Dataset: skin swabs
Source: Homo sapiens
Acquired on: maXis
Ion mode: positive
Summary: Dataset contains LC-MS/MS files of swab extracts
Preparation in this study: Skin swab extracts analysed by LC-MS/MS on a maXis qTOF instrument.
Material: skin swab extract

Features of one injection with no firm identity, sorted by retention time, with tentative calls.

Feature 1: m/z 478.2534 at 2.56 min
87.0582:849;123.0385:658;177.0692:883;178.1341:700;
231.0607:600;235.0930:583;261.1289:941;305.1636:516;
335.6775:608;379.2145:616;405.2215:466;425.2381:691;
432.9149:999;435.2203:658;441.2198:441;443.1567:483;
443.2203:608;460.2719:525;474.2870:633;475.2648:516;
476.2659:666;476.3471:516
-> No confident match or formula.

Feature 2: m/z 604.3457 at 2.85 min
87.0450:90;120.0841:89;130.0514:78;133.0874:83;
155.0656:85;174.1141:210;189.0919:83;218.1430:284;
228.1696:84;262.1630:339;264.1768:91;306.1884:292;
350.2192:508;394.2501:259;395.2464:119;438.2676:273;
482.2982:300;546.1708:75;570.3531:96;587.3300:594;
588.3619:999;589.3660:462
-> Tentative composition C26H54NO14+. A better scan would help confirm this. Confidence 0.72.
Fragment ions: 87.0450 = C4H7O2+; 133.0874 = C6H13O3+; 174.1141 = C8H16NO3+; 189.0919 = C12H13O2+; 262.1630 = C12H24NO5+; 264.1768 = C19H22N+; 350.2192 = C16H32NO7+; 438.2676 = C20H40NO9+; 482.2982 = C22H44NO10+; 587.3300 = C26H51O14+ loss of NH3

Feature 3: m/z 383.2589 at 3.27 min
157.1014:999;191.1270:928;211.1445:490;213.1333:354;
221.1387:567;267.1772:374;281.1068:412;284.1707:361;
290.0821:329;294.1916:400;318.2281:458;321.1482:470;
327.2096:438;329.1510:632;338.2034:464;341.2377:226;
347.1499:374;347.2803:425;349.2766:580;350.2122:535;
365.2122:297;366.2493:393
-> Mass differences fit HCl to 347.2803, C2H7N to 338.2034.
